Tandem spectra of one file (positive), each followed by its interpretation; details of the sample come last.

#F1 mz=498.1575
above 50% of base peak	185.084
20-50%	153.055 [C8H9O3+]
5-20%	337.108; 281.114; 209.088; 197.083; 170.064 [C8H12NOS+]
Which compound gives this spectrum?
Tentative composition C19H29N3NaO9S+. Another ion of the same compound would help confirm this. Elutes at 2.5 min.

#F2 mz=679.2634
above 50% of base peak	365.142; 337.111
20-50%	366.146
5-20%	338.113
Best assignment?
Candidate ion formulas, none certain: C33H43O15+, score 0.23. Elutes at 2.8 min.

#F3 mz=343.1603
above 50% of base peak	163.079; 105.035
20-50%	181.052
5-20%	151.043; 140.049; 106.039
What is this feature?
Candidate ion formulas, none certain: C18H23N4OS+, score 0.21. Elutes at 2.9 min.

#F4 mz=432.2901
above 50% of base peak	133.088; 89.061
20-50%	415.263 [C24H35N2O4+ (loss of NH3)]; 177.115
5-20%	327.206 [C20H27N2O2+]; 249.070; 231.058; 221.140; 134.092
below 5%	273.107
What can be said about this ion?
Tentative composition C24H38N3O4+. A better scan would help confirm this. Elutes at 3.0 min.

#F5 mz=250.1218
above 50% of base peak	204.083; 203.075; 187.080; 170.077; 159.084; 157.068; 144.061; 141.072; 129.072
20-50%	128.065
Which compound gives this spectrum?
Candidate ion formulas, none certain: C9H20N3O3S+, score 0.17. Elutes at 3.1 min.

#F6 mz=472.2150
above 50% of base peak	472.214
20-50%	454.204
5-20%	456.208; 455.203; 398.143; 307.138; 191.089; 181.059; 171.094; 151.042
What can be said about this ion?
Precursor loses H2O to 454.204. Elutes at 3.3 min.

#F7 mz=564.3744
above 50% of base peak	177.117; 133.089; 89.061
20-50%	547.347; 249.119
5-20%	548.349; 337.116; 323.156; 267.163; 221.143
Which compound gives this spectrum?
Precursor loses NH3 to 547.347. Small ions: 89.061 C4H9O2+. Commonly read as 89.061 (polyethylene glycol unit), though other structures fit. Elutes at 3.3 min.

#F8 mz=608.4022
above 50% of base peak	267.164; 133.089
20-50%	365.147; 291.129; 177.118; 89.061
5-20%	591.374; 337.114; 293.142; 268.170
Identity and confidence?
Precursor loses NH3 to 591.374. Small ions: 89.061 C4H9O2+. Commonly read as 89.061 (polyethylene glycol unit), though other structures fit. Elutes at 3.4 min.

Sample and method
Organism or sample type: Homo sapiens
Acquired on: maXis
Preparation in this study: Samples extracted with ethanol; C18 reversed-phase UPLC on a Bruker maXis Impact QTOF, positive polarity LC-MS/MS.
This injection: clinical group: healthy late preterm infant; material: skin swab; method: C18 RP-UPLC maXis Impact positive mode
Keywords: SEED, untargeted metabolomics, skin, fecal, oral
